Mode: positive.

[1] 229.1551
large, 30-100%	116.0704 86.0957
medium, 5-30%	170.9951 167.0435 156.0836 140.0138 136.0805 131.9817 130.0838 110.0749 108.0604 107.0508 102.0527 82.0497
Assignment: Likely formula C11H20N2O3 ([M+H]+, ion C11H21N2O3+). Much of the strong signal is not assigned to this ion. It comes off at 45 s.

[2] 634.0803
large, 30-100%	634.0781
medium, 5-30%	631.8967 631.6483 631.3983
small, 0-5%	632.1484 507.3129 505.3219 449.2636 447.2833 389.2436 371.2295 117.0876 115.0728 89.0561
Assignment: No confident formula. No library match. It comes off at 587 s.

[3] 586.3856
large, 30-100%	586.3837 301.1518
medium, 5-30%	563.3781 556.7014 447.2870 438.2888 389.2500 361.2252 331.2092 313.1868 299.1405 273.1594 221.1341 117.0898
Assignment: Formula candidates: C29H58NNaO7P+ (82% of fragment height). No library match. It comes off at 545 s.

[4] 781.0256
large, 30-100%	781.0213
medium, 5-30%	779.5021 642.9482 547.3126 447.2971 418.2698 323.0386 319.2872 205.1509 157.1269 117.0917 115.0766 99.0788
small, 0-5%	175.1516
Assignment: Low-mass fragments fit 117.0917 C6H13O2+, 115.0766 C6H11O2+. No confident formula. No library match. It comes off at 514 s.

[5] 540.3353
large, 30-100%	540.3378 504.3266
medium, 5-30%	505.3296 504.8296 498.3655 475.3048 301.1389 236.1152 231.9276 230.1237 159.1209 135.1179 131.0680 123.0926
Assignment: Low-mass fragments fit 135.1179 C10H15+, 123.0926 C7H11N2+. No confident formula. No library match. It comes off at 416 s.

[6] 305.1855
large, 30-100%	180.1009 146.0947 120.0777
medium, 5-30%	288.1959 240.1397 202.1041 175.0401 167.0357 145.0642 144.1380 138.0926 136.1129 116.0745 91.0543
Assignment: Low-mass fragments fit 138.0926 C8H12NO+, 136.1129 C9H14N+, 91.0543 C7H7+. Often a marker: 91.0543 (benzyl or tropylium); isomers are possible. Formula candidates: C17H25N2O3+ (69% of fragment height). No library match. It comes off at 217 s.

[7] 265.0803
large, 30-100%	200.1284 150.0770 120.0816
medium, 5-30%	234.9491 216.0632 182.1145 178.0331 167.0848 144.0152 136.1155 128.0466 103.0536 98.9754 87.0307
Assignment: No confident formula. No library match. It comes off at 33 s.

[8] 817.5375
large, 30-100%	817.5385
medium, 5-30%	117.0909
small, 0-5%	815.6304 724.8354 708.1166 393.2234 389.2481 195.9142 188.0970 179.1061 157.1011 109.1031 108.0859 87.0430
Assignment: Low-mass fragments fit 157.1011 C12H13+, 87.0430 C4H7O2+. No confident formula. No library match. It comes off at 494 s.

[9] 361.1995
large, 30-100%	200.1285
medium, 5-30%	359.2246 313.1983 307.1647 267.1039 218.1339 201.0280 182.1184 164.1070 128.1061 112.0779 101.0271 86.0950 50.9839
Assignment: Ion formula probably C16H29N2O7+. This scan alone may not settle the call. (p = 0.68). It comes off at 81 s.
Peak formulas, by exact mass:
128.1061 C7H14NO+
164.1070 C10H14NO+
182.1184 C10H16NO2+
200.1285 C10H18NO3+
307.1647 C16H23N2O4+ (loss of 3 H2O)

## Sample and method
Source: Mus musculus
Mass spectrometer: maXis
Study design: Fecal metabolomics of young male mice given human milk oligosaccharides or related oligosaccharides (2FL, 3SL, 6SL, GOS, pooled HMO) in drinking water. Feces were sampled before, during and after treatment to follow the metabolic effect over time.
Run details: material: feces; method: C18 reverse phase, positive ESI LC-MS/MS; treatment: 2FL in drinking water; time: day of treatment: d3; treatment stage: Treatment
Accession: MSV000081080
